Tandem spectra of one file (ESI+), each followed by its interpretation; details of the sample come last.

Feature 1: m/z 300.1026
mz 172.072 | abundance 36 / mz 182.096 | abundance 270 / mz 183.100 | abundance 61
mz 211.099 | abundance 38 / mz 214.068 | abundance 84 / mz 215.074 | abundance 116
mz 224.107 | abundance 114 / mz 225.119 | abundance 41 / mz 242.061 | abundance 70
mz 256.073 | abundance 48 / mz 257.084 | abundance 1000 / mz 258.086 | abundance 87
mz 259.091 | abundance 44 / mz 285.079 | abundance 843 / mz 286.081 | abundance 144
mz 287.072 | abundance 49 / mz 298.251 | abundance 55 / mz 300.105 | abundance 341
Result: Candidate ion formulas, none certain: C20H14NO2+ 0.72; C12H18N3O4S+ 0.09. The first would be C20H13NO2 as [M+H]+. Retention time: 353 s.

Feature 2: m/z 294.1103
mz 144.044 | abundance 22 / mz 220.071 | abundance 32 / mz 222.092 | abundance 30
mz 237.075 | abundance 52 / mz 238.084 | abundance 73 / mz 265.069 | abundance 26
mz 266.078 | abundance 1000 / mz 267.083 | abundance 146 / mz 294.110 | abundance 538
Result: Neutral losses: C2H4 to 266.078. Candidate ion formulas, none certain: C13H16N3O5+ 0.25. Retention time: 354 s.

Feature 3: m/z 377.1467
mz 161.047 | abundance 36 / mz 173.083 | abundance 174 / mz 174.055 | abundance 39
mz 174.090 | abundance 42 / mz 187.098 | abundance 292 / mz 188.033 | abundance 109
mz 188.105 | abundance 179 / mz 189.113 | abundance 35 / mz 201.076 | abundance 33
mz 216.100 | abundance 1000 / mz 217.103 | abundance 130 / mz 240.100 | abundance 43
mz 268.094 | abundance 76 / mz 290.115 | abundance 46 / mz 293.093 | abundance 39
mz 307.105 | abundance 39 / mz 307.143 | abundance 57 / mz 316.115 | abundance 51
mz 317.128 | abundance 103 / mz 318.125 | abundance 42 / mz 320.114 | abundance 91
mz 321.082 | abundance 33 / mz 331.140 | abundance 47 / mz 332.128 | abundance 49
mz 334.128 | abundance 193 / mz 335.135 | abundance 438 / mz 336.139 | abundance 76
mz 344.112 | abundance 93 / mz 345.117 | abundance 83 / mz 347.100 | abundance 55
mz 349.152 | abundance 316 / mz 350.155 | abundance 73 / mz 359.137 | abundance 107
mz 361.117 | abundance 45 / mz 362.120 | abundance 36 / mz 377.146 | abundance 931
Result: Neutral losses: H2O to 359.137, CO to 349.152, C2H2O to 335.135, C2H4O2 to 317.128. [M+H]+ of C17H20N4O6; a weak lead is Riboflavin, Cc1cc2nc3c(=O)[nH]c(=O)nc-3n(CC(O)C(O)C(O)CO)c2cc1C or something close to it. This spectrum alone may not be enough to confirm it. Retention time: 355 s.
Structure candidates for C17H20N4O6 [M+H]+, most likely first: 0.33 Riboflavin, Cc1cc2nc3c(=O)[nH]c(=O)nc-3n(CC(O)C(O)C(O)CO)c2cc1C | 0.03 Cc1cc2nc3[nH]c(=O)n(CC(O)C(O)C(O)CO)c(=O)c3nc2cc1C | 0.03 Cc1cc(CC(O)C(O)C(O)CO)c2nc3[nH]c(=O)[nH]c(=O)c3nc2c1C | 0.61 other

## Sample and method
Source given for the study: food metagenome
Mass spectrometer: maXis
Method: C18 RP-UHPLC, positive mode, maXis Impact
Extract: ethanol
Data set: GFOP - Food - Plate8 normalLQ
